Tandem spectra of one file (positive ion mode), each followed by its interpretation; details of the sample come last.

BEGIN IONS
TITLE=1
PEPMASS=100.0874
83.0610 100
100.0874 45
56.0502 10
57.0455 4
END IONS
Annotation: Likely formula C4H9N3 ([M+H]+, ion C4H10N3+). (p = 0.80). Elutes at 12.7 min. Energy setting: 30.
Peak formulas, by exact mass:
56.0502: C3H6N+ (CH4N2 lost)
57.0455: C2H5N2+ (C2H5N lost)
83.0610: C4H7N2+ (NH3 lost)
100.0874: precursor

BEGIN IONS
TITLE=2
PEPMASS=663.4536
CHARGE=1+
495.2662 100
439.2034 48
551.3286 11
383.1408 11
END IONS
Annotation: Likely Tris(2,4-di-tert-butylphenyl)phosphate, CC(C)(C)c1ccc(OP(=O)(Oc2ccc(C(C)(C)C)cc2C(C)(C)C)Oc2ccc(C(C)(C)C)cc2C(C)(C)C)c(C(C)(C)C)c1 or a close isomer (C42H63O4P, [M+H]+). (p = 0.83). Elutes at 12.7 min. Energy setting: 30.
Peak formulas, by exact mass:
383.1408: C22H24O4P+
439.2034: C26H32O4P+
495.2662: C30H40O4P+
551.3286: C34H48O4P+
Structure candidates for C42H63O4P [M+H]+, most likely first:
Tris(2,4-di-tert-butylphenyl)phosphate, CC(C)(C)c1ccc(OP(=O)(Oc2ccc(C(C)(C)C)cc2C(C)(C)C)Oc2ccc(C(C)(C)C)cc2C(C)(C)C)c(C(C)(C)C)c1 0.43
tris(3,5-ditert-butylphenyl) phosphate, CC(C)(C)c1cc(OP(=O)(Oc2cc(C(C)(C)C)cc(C(C)(C)C)c2)Oc2cc(C(C)(C)C)cc(C(C)(C)C)c2)cc(C(C)(C)C)c1 0.03
other 0.54

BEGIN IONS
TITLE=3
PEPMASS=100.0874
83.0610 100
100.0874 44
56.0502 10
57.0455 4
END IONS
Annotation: Likely formula C4H9N3 ([M+H]+, ion C4H10N3+). (p = 0.80). Elutes at 12.8 min. Energy setting: 30.
Peak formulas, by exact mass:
56.0502: C3H6N+ (CH4N2 lost)
57.0455: C2H5N2+ (C2H5N lost)
83.0610: C4H7N2+ (NH3 lost)
100.0874: precursor

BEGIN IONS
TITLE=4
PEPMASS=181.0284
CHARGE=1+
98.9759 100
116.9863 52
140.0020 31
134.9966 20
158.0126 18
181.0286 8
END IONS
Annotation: Reads as calcium adduct ion (CaC6H9N2O2+). (p = 0.89). Elutes at 12.8 min. Energy setting: 30.

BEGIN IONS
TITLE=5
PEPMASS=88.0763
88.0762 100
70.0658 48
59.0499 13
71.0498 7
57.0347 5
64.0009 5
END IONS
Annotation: Neutral losses: NH3 to 71.0498, H2O to 70.0658. Low-mass fragments fit 71.0498 C4H7O+, 70.0658 C4H8N+, 59.0499 C3H7O+. Often a marker: 70.0658 (proline immonium); isomers are possible. No confident formula. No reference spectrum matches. Elutes at 12.7 min. Energy setting: 30.

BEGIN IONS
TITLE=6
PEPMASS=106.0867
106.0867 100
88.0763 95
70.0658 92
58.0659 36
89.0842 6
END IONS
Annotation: Likely Diethanolamine, OCCNCCO (C4H11NO2, [M+H]+). Likely class: Organonitrogen compounds. (p = 0.71). Elutes at 12.8 min. Energy setting: 30.
Peak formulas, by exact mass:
58.0659: C3H8N+ (CH4O2 lost)
70.0658: C4H8N+ (2 H2O lost)
88.0763: C4H10NO+ (H2O lost)
106.0867: precursor
Structure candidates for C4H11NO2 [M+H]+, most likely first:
Diethanolamine, OCCNCCO 0.71
other 0.29

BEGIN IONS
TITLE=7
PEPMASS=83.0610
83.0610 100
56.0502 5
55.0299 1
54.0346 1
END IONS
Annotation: Ion formula probably C4H7N2+. Likely class: Azoles. (p = 0.83). Elutes at 12.8 min. Energy setting: 30.
Peak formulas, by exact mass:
54.0346: C3H4N+ (CH3N lost)
55.0299: C2H3N2+ (C2H4 lost)
56.0502: C3H6N+ (HCN lost)
83.0610: precursor
Structure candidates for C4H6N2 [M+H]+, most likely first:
Fomepizole, Cc1cn[nH]c1 0.32
4-methylimidazole, Cc1cnc[nH]1 0.12
1-Methylimidazole, Cn1ccnc1 0.04
2-Methylimidazole, Cc1ncc[nH]1 0.04
other 0.48

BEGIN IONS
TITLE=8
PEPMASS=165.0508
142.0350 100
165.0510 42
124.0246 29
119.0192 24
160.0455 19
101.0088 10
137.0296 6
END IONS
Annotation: Reads as magnesium adduct ion (MgC6H9N2O2+). (p = 0.94). Elutes at 12.7 min. Energy setting: 30.

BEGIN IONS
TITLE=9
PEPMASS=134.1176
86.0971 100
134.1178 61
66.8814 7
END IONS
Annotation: Ion formula C6H16NO2+; adduct and structure open. This scan alone may not settle the call. (p = 0.97). Elutes at 12.7 min. Energy setting: 30.
Peak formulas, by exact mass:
86.0971: C5H12N+ (CH4O2 lost)
134.1178: precursor

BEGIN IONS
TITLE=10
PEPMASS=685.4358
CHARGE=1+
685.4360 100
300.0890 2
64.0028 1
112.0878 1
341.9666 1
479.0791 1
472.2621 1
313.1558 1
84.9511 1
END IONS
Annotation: Ion formula C42H63NaO4P+; adduct and structure open. Another ion of the same compound would help confirm this. Elutes at 12.7 min. Energy setting: 30.

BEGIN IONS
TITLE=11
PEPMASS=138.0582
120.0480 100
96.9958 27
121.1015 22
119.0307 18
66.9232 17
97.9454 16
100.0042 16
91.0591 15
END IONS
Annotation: Neutral losses: H2O to 120.0480. Formula candidates: C4H12NO2S+, score 0.17. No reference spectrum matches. Elutes at 12.7 min. Energy setting: 30.

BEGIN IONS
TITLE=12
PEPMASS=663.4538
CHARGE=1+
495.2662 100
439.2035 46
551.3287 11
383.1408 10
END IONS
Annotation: Likely Tris(2,4-di-tert-butylphenyl)phosphate, CC(C)(C)c1ccc(OP(=O)(Oc2ccc(C(C)(C)C)cc2C(C)(C)C)Oc2ccc(C(C)(C)C)cc2C(C)(C)C)c(C(C)(C)C)c1 or a close isomer (C42H63O4P, [M+H]+). Likely class: Organic phosphoric acids and derivatives. (p = 0.83). Elutes at 12.7 min. Energy setting: 30.
Peak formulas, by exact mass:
383.1408: C22H24O4P+
439.2035: C26H32O4P+
495.2662: C30H40O4P+
551.3287: C34H48O4P+
Structure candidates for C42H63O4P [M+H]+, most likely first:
Tris(2,4-di-tert-butylphenyl)phosphate, CC(C)(C)c1ccc(OP(=O)(Oc2ccc(C(C)(C)C)cc2C(C)(C)C)Oc2ccc(C(C)(C)C)cc2C(C)(C)C)c(C(C)(C)C)c1 0.43
tris(3,5-ditert-butylphenyl) phosphate, CC(C)(C)c1cc(OP(=O)(Oc2cc(C(C)(C)C)cc(C(C)(C)C)c2)Oc2cc(C(C)(C)C)cc(C(C)(C)C)c2)cc(C(C)(C)C)c1 0.03
other 0.54

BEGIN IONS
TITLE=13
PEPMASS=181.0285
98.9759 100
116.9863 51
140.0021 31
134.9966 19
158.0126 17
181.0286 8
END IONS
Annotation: Reads as calcium adduct ion (CaC6H9N2O2+). (p = 0.89). Elutes at 12.7 min. Energy setting: 30.

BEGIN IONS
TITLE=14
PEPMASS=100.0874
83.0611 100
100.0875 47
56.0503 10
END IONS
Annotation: Likely formula C4H9N3 ([M+H]+, ion C4H10N3+). (p = 0.80). Elutes at 12.7 min. Energy setting: 30.
Peak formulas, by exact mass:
56.0503: C3H6N+ (CH4N2 lost)
83.0611: C4H7N2+ (NH3 lost)
100.0875: precursor

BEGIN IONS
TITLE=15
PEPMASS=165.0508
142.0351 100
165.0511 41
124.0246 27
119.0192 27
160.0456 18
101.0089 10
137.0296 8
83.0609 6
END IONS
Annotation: Reads as magnesium adduct ion (MgC6H9N2O2+). (p = 0.94). Elutes at 12.7 min. Energy setting: 30.

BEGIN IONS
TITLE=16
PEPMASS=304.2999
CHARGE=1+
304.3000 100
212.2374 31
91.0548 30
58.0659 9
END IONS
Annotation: Tentatively Benzododecinium, CCCCCCCCCCCC[N+](C)(C)Cc1ccccc1 or a related isomer (C21H38N, [M]+). (p = 0.52). Elutes at 12.6 min. Energy setting: 30.
Peak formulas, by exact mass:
58.0659: C3H8N+
91.0548: C7H7+
212.2374: C14H30N+ (C7H8 lost)
304.3000: precursor
Structure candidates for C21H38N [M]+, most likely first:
Benzododecinium, CCCCCCCCCCCC[N+](C)(C)Cc1ccccc1 0.52
other 0.48

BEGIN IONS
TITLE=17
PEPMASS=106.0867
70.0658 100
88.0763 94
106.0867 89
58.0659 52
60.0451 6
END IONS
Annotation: Likely Diethanolamine, OCCNCCO (C4H11NO2, [M+H]+). (p = 0.71). Elutes at 12.7 min. Energy setting: 30.
Peak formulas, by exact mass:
58.0659: C3H8N+ (CH4O2 lost)
60.0451: C2H6NO+ (C2H6O lost)
70.0658: C4H8N+ (2 H2O lost)
88.0763: C4H10NO+ (H2O lost)
106.0867: precursor
Structure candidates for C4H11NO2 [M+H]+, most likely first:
Diethanolamine, OCCNCCO 0.71
other 0.29

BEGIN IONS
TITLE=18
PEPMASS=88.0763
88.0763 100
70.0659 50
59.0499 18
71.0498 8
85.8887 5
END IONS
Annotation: Likely formula C4H9NO ([M+H]+, ion C4H10NO+). (p = 0.86). Elutes at 12.7 min. Energy setting: 30.
Peak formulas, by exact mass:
59.0499: C3H7O+ (CH3N lost)
70.0659: C4H8N+ (H2O lost)
71.0498: C4H7O+ (NH3 lost)
88.0763: precursor
Structure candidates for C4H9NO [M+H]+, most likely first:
3-aminobut-3-en-2-ol, C=C(N)C(C)O 0.12
1-aminobut-3-en-1-ol, C=CCC(N)O 0.04
2-methylazetidin-2-ol, CC1(O)CCN1 0.04
other 0.80

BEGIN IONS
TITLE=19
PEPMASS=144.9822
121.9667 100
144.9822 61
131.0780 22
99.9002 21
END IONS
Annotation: Likely inorganic or metal-containing ion. This scan alone may not settle the call. (p = 0.78). Elutes at 12.7 min. Energy setting: 30.

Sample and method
Organism: Mus musculus
Acquired on: Thermo Q Exactive HF-X Orbitrap
Sample: material: Liver; method: HILIC positive mode; extract: acetonitrile/methanol/water 4/4/2; genotype: wild type; treatment: fed (control); chromatography: HILIC; Merck ZIC-HILIC (2.1x100 mm, 3.5 μm)
Dataset: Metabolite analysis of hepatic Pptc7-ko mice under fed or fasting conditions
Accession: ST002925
